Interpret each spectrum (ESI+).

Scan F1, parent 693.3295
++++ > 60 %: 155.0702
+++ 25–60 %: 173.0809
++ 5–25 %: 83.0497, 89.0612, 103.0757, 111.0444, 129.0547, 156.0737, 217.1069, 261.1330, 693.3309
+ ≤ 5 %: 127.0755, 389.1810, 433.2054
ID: Ion C32H53O16+, likely [M+H]+ of C32H52O16; structure open. (p = 0.76). tR 358 s.
Annotated peaks: m/z 83.0497 C5H7O+; m/z 103.0757 C5H11O2+; m/z 111.0444 C6H7O2+; m/z 127.0755 C7H11O2+; m/z 129.0547 C6H9O3+; m/z 217.1069 C10H17O5+; m/z 261.1330 C12H21O6+; m/z 389.1810 C18H29O9+; m/z 433.2054 C20H33O10+; m/z 693.3309 C32H53O16+ (precursor)

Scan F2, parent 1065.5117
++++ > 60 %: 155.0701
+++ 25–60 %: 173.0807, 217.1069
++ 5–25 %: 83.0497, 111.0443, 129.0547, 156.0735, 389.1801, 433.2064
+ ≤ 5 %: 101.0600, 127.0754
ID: Ion formula probably C50H81O24+. (p = 0.85). tR 372 s.
Annotated peaks: m/z 83.0497 C5H7O+; m/z 101.0600 C5H9O2+; m/z 111.0443 C6H7O2+; m/z 127.0754 C7H11O2+; m/z 129.0547 C6H9O3+; m/z 217.1069 C10H17O5+; m/z 389.1801 C18H29O9+; m/z 433.2064 C20H33O10+

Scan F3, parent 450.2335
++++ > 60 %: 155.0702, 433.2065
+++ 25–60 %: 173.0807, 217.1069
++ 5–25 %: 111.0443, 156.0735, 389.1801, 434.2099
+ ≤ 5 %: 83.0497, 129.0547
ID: [M+NH4]+ of C20H32O10, probably 1,4,7,14,17,20-hexaoxacyclohexacosane-8,13,21,26-tetrone, O=C1CCCCC(=O)OCCOCCOC(=O)CCCCC(=O)OCCOCCO1. Likely class: Carboxylic acids and derivatives. (p = 0.74). tR 364 s.
Annotated peaks: m/z 83.0497 C5H7O+; m/z 111.0443 C6H7O2+; m/z 129.0547 C6H9O3+; m/z 217.1069 C10H17O5+; m/z 389.1801 C18H29O9+ (C2H7NO lost); m/z 433.2065 C20H33O10+ (NH3 lost)
Ranked candidates for C20H32O10 [M+NH4]+: 1,4,7,14,17,20-hexaoxacyclohexacosane-8,13,21,26-tetrone, O=C1CCCCC(=O)OCCOCCOC(=O)CCCCC(=O)OCCOCCO1: 0.74; none of these: 0.26

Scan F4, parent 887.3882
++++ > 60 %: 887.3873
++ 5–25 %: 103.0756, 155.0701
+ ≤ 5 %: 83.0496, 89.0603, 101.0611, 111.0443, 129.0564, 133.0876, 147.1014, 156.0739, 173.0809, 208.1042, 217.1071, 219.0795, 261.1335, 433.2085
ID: Ion C40H64NaO20+, likely [M+Na]+ of C40H64O20; structure open. Another ion of the same compound would help confirm this. (p = 0.85). tR 380 s.
Annotated peaks: m/z 83.0496 C5H7O+; m/z 89.0603 C4H9O2+; m/z 101.0611 C5H9O2+; m/z 103.0756 C5H11O2+; m/z 111.0443 C6H7O2+; m/z 147.1014 C7H15O3+; m/z 217.1071 C10H17O5+; m/z 887.3873 C40H64NaO20+ (precursor)

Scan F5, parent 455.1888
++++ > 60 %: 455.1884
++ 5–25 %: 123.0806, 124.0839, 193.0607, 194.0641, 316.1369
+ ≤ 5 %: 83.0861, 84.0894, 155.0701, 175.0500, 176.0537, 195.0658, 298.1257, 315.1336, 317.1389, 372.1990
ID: The ion is C20H32NaO10+. Another ion of the same compound would help confirm this. tR 381 s.

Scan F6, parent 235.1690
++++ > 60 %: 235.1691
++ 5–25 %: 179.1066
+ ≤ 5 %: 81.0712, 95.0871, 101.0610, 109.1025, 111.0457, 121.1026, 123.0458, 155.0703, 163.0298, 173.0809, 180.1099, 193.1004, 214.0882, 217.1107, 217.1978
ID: Ion C15H23O2+, likely [M+H]+ of C15H22O2; structure open. (p = 0.79). tR 374 s.
Annotated peaks: m/z 81.0712 C6H9+; m/z 101.0610 C5H9O2+; m/z 109.1025 C8H13+; m/z 121.1026 C9H13+; m/z 179.1066 C11H15O2+ (C4H8 lost); m/z 235.1691 C15H23O2+ (precursor)

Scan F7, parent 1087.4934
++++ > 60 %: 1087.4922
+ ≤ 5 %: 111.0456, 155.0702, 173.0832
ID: Ion formula probably C50H80NaO24+. Another ion of the same compound would help confirm this. (p = 0.83). tR 371 s.

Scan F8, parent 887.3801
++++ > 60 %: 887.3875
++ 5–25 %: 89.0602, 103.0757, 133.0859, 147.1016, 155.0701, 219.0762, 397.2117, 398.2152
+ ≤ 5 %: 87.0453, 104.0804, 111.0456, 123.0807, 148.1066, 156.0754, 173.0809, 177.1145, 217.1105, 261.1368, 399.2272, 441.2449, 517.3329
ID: Fragments with one fitting formula: 89.0602 C4H9O2+, 87.0453 C4H7O2+. tR 359 s.

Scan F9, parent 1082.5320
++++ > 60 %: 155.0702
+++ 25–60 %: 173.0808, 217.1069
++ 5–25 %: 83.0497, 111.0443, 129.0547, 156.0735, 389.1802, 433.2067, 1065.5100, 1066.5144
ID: Ion formula probably C50H84NO24+. Another ion of the same compound would help confirm this. (p = 0.55). tR 371 s.
Annotated peaks: m/z 83.0497 C5H7O+; m/z 111.0443 C6H7O2+; m/z 129.0547 C6H9O3+; m/z 217.1069 C10H17O5+; m/z 389.1802 C18H29O9+; m/z 433.2067 C20H33O10+; m/z 1065.5100 C50H81O24+ (NH3 lost); m/z 1066.5144 C49H80NO24+ (CH4 lost)

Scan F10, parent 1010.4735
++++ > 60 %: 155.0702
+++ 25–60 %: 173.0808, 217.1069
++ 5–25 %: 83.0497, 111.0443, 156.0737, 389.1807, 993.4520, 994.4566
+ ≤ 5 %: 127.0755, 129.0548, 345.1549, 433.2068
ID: Ion formula probably C46H76NO23+. (p = 0.58). tR 356 s.
Annotated peaks: m/z 83.0497 C5H7O+; m/z 111.0443 C6H7O2+; m/z 127.0755 C7H11O2+; m/z 129.0548 C6H9O3+; m/z 217.1069 C10H17O5+; m/z 345.1549 C16H25O8+; m/z 389.1807 C18H29O9+; m/z 433.2068 C20H33O10+; m/z 993.4520 C46H73O23+ (NH3 lost); m/z 994.4566 C45H72NO23+ (CH4 lost)

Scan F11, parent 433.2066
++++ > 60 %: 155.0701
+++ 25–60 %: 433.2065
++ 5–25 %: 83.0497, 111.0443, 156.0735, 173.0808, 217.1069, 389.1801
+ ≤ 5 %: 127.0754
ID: Tentatively 1,4,7,14,17,20-hexaoxacyclohexacosane-8,13,21,26-tetrone, O=C1CCCCC(=O)OCCOCCOC(=O)CCCCC(=O)OCCOCCO1 (C20H32O10, [M+H]+). Likely class: Carboxylic acids and derivatives. (p = 0.67). tR 378 s.
Annotated peaks: m/z 83.0497 C5H7O+; m/z 111.0443 C6H7O2+; m/z 127.0754 C7H11O2+; m/z 217.1069 C10H17O5+; m/z 389.1801 C18H29O9+ (C2H4O lost); m/z 433.2065 C20H33O10+ (precursor)
Ranked candidates for C20H32O10 [M+H]+: 1,4,7,14,17,20-hexaoxacyclohexacosane-8,13,21,26-tetrone, O=C1CCCCC(=O)OCCOCCOC(=O)CCCCC(=O)OCCOCCO1: 0.67; none of these: 0.33

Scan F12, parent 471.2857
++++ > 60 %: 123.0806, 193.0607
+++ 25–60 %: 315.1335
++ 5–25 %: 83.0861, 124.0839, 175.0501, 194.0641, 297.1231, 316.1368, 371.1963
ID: Ion formula probably C27H39N2O5+. (p = 0.52). tR 381 s.
Annotated peaks: m/z 83.0861 C6H11+; m/z 123.0806 C8H11O+; m/z 175.0501 C9H7N2O2+; m/z 193.0607 C9H9N2O3+; m/z 297.1231 C17H17N2O3+; m/z 315.1335 C17H19N2O4+; m/z 371.1963 C21H27N2O4+

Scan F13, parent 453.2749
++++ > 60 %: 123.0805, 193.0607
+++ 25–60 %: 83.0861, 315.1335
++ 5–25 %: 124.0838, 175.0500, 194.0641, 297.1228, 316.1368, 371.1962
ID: Ion formula probably C27H37N2O4+. (p = 0.52). tR 383 s.
Annotated peaks: m/z 83.0861 C6H11+; m/z 123.0805 C8H11O+; m/z 175.0500 C9H7N2O2+; m/z 193.0607 C9H9N2O3+; m/z 297.1228 C17H17N2O3+; m/z 315.1335 C17H19N2O4+; m/z 371.1962 C21H27N2O4+ (C6H10 lost)

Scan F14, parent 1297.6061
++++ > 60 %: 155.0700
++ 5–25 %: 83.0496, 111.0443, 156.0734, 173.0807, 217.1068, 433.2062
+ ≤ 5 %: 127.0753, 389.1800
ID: Ion formula probably C60H97O30+. (p = 0.66). tR 374 s.
Annotated peaks: m/z 83.0496 C5H7O+; m/z 111.0443 C6H7O2+; m/z 127.0753 C7H11O2+; m/z 217.1068 C10H17O5+; m/z 389.1800 C18H29O9+; m/z 433.2062 C20H33O10+

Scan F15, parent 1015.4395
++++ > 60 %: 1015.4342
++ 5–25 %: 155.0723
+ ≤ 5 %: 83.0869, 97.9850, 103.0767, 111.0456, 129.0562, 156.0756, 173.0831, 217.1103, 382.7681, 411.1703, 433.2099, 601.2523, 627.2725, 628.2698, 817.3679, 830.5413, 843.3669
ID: Fragments with one fitting formula: 103.0767 C5H11O2+, 83.0869 C6H11+. tR 357 s.

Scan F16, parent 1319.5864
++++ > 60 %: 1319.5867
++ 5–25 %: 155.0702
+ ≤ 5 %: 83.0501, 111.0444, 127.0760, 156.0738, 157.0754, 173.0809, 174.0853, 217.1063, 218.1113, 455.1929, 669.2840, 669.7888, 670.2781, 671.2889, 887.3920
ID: Ion C60H96NaO30+, likely [2M+Na]+ of C30H48O15; structure open. Likely class: Carboxylic acids and derivatives. Another ion of the same compound would help confirm this. (p = 0.85). tR 374 s.
Annotated peaks: m/z 83.0501 C5H7O+; m/z 111.0444 C6H7O2+; m/z 127.0760 C7H11O2+; m/z 1319.5867 C60H96NaO30+ (precursor)

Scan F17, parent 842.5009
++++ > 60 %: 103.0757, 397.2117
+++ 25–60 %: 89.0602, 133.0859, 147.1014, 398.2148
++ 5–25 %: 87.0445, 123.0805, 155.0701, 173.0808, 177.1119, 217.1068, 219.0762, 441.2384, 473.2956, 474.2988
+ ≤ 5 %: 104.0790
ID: Fragments with one fitting formula: 89.0602 C4H9O2+, 87.0445 C4H7O2+. tR 362 s.

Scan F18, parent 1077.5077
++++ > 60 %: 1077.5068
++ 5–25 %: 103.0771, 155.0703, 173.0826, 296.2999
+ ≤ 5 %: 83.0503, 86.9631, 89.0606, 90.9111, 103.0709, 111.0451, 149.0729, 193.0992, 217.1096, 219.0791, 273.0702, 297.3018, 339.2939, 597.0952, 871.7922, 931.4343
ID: Fragments with one fitting formula: 111.0451 C6H7O2+, 89.0606 C4H9O2+, 83.0503 C5H7O+. tR 362 s.

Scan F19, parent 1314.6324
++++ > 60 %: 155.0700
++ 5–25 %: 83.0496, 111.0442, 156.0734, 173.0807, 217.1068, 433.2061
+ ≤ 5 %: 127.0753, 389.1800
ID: Ion C60H100NO30+, likely [2M+NH4]+ of C30H48O15; structure open. Likely class: Carboxylic acids and derivatives. Another ion of the same compound would help confirm this. (p = 0.89). tR 374 s.
Annotated peaks: m/z 83.0496 C5H7O+; m/z 111.0442 C6H7O2+; m/z 127.0753 C7H11O2+; m/z 217.1068 C10H17O5+; m/z 389.1800 C18H29O9+; m/z 433.2061 C20H33O10+

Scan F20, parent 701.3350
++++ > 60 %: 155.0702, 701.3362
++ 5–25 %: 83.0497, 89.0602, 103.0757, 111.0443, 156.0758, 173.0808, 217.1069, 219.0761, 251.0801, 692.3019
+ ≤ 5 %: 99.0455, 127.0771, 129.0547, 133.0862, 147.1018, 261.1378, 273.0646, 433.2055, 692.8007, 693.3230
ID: Fragments with one fitting formula: 99.0455 C5H7O2+, 89.0602 C4H9O2+. tR 365 s.

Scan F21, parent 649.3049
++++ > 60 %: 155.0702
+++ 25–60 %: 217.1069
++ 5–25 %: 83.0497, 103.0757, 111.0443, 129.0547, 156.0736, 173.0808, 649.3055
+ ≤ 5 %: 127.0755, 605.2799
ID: Ion formula probably C30H49O15+. (p = 0.66). tR 363 s.
Annotated peaks: m/z 83.0497 C5H7O+; m/z 103.0757 C5H11O2+; m/z 111.0443 C6H7O2+; m/z 127.0755 C7H11O2+; m/z 129.0547 C6H9O3+; m/z 217.1069 C10H17O5+; m/z 605.2799 C28H45O14+ (C2H4O lost); m/z 649.3055 C30H49O15+ (precursor)
Ranked candidates for C30H48O15 [M+H]+: O=C1CCCCC(=O)OCCOCCOC(=O)CCCCC(=O)OCCOCCOC(=O)CCCCC(=O)OCCOCCO1 (in silico): 0.22; none of these: 0.78

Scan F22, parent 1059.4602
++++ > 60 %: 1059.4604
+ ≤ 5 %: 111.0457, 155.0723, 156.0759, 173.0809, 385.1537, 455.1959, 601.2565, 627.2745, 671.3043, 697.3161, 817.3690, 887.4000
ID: Ion formula probably C48H76NaO24+. Another ion of the same compound would help confirm this. tR 355 s.

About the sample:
Organism or sample type: Homo sapiens
Instrument: Q Exactive
Study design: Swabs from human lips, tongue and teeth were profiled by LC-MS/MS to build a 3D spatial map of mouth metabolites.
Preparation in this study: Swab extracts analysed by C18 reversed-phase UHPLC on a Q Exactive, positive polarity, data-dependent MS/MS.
Material: mouth swab
Method: C18 RP-UHPLC, Q Exactive, positive mode
Title: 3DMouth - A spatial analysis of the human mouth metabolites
